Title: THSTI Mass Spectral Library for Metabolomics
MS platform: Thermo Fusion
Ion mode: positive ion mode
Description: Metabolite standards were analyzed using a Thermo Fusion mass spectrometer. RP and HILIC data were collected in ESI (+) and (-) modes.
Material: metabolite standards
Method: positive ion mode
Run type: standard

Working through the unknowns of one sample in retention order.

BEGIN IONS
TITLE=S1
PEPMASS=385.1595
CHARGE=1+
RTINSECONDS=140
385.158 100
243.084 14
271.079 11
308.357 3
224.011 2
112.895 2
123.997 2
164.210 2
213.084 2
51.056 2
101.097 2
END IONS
Tentatively Thyrotropin releasing hormone, NC(=O)C1CCCN1C(=O)C(Cc1cnc[nH]1)NC(=O)C1CCC(=O)N1 or a related isomer (C16H22N6O4, [M+Na]+). Estimated probability 0.61.
Possible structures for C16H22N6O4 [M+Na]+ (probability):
- Thyrotropin releasing hormone, NC(=O)C1CCCN1C(=O)C(Cc1cnc[nH]1)NC(=O)C1CCC(=O)N1 0.61
- NC(=O)C1CCCN1C(=O)C(Cc1cnc[nH]1)NC(=O)C1CNC(=O)C1 0.09
- NC(=O)C1CCCN1C(=O)C(Cc1ccn[nH]1)NC(=O)C1CCC(=O)N1 0.07
- NC(=O)C1CCCN1C(=O)C(Cc1cnc[nH]1)NC(=O)CN1CCC1=O 0.04
- NC(=O)C1CCCN1C(=O)C(Cc1ncc[nH]1)NC(=O)C1CCC(=O)N1 0.03
- none of these 0.16
Assigned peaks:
- 101.097: C6H13O+
- 213.084: C7H14N2NaO4+ loss of C9H8N4
- 243.084: C10H12N4NaO2+ loss of C6H10N2O2
- 271.079: C11H12N4NaO3+ loss of C5H10N2O
- 385.158: precursor

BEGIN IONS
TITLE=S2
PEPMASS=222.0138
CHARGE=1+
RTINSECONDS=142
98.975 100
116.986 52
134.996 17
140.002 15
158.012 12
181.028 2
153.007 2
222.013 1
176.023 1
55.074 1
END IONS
Likely calcium adduct ion: CaC8H10N2OS+. Estimated probability 0.56.

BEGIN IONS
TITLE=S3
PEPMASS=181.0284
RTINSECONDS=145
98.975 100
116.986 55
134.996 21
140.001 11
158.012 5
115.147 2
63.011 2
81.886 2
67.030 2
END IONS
Likely calcium adduct ion: CaC6H9N2O2+. Estimated probability 0.89.

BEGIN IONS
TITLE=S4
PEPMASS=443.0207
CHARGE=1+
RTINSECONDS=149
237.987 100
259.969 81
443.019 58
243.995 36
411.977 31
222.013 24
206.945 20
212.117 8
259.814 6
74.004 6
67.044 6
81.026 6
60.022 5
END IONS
Reads as inorganic or metal-containing ion. Estimated probability 0.80.

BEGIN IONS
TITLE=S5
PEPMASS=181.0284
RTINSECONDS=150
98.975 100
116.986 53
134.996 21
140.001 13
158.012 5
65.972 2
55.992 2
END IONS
Likely calcium adduct ion: CaC6H9N2O2+. Estimated probability 0.89.

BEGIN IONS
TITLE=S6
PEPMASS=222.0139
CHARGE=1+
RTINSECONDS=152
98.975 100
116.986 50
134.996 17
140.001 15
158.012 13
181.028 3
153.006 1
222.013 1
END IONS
Likely calcium adduct ion: CaC8H10N2OS+. Estimated probability 0.56.

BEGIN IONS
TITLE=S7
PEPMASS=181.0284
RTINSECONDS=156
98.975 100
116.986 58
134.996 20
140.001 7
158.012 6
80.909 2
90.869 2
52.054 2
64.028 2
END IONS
Likely calcium adduct ion: CaC6H9N2O2+. Estimated probability 0.89.

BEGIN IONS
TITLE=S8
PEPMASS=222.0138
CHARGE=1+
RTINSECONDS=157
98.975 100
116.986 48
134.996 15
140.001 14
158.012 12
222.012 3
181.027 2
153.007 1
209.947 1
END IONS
Likely calcium adduct ion: CaC8H10N2OS+. Estimated probability 0.56.

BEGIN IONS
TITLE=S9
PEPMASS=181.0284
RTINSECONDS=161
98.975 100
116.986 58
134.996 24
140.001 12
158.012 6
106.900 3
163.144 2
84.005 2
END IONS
Likely calcium adduct ion: CaC6H9N2O2+. Estimated probability 0.89.

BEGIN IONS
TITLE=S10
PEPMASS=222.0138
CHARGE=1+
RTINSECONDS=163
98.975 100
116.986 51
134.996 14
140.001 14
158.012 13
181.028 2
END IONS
Likely calcium adduct ion: CaC8H10N2OS+. Estimated probability 0.56.

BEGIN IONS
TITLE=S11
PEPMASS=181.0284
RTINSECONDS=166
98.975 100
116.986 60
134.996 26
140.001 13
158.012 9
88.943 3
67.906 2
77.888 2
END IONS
Likely calcium adduct ion: CaC6H9N2O2+. Estimated probability 0.89.

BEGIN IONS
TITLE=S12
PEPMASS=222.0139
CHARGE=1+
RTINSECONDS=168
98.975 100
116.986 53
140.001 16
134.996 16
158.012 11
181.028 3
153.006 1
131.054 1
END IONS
Likely calcium adduct ion: CaC8H10N2OS+. Estimated probability 0.56.

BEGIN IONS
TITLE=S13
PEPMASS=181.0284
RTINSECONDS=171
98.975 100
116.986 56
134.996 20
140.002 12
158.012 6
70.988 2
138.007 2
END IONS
Likely calcium adduct ion: CaC6H9N2O2+. Estimated probability 0.89.

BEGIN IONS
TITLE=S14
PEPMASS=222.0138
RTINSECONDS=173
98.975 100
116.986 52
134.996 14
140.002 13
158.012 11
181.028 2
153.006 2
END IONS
Likely calcium adduct ion: CaC8H10N2OS+. Estimated probability 0.56.

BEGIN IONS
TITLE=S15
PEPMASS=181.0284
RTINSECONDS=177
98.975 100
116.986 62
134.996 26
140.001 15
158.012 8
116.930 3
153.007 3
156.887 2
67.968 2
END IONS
Likely calcium adduct ion: CaC6H9N2O2+. Estimated probability 0.89.

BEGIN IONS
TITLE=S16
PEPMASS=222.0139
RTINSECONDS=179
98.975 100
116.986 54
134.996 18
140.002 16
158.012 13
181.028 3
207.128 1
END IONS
Likely calcium adduct ion: CaC8H10N2OS+. Estimated probability 0.56.

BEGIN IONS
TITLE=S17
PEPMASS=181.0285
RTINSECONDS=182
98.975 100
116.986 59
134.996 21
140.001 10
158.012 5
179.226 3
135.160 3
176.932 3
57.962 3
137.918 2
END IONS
Likely calcium adduct ion: CaC6H9N2O2+. Estimated probability 0.89.

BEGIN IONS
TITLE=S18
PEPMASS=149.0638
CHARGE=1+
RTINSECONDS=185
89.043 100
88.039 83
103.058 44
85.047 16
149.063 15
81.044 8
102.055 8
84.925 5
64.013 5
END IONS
The ion is C5H10NO4+. What was isolated is the M+1 isotope of that ion.

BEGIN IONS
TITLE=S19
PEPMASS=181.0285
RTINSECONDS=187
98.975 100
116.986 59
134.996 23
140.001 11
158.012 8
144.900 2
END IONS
Likely calcium adduct ion: CaC6H9N2O2+. Estimated probability 0.89.

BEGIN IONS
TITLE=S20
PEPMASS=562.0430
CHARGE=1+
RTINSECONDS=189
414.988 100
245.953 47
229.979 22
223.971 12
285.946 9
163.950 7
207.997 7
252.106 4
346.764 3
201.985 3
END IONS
Reads as inorganic or metal-containing ion. Estimated probability 0.80.

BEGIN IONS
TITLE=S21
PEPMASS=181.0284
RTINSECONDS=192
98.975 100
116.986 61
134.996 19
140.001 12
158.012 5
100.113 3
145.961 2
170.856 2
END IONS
Likely calcium adduct ion: CaC6H9N2O2+. Estimated probability 0.89.

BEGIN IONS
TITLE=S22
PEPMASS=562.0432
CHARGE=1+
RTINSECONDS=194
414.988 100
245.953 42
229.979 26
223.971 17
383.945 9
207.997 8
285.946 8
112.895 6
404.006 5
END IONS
Reads as inorganic or metal-containing ion. Estimated probability 0.80.

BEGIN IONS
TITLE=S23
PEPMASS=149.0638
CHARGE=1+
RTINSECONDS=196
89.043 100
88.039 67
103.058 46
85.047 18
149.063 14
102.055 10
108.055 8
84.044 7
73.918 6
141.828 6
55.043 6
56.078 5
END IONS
The ion is C5H10NO4+. What was isolated is the M+1 isotope of that ion.

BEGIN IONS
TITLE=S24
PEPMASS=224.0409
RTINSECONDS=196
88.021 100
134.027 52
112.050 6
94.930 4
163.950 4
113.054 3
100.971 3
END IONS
C7H14NO3S2+; most likely C7H13NO3S2 as [M+H]+. No structure assigned. Class: Carboxylic acids and derivatives. Estimated probability 0.82.
Assigned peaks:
- 88.021: C3H6NS+ loss of C4H8O3S
- 134.027: C4H8NO2S+ loss of C3H6OS

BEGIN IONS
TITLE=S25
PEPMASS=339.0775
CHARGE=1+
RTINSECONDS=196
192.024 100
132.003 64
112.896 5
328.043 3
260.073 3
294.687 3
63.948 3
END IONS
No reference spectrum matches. Tentative formulas, best first: C16H16N2NaO3S+ 0.10.

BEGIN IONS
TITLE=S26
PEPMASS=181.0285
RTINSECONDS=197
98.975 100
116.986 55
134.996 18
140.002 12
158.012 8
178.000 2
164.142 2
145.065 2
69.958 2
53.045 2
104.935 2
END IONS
Likely calcium adduct ion: CaC6H9N2O2+. Estimated probability 0.89.

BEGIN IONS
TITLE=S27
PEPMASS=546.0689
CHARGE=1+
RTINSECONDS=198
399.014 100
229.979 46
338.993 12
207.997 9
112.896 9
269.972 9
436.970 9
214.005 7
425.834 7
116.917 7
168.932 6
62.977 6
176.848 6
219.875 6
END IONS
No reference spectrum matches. No confident formula.

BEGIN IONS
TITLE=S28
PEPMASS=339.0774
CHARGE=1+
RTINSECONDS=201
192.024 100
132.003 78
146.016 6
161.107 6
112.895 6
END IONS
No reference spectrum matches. Tentative formulas, best first: C16H16N2NaO3S+ 0.09. Low-mass fragments fit 161.107 C10H13N2+.

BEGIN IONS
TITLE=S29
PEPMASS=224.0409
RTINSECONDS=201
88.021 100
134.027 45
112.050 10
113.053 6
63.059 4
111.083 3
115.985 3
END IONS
C7H14NO3S2+; most likely C7H13NO3S2 as [M+H]+. No structure assigned. Class: Carboxylic acids and derivatives. Estimated probability 0.82.
Assigned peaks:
- 88.021: C3H6NS+ loss of C4H8O3S
- 134.027: C4H8NO2S+ loss of C3H6OS
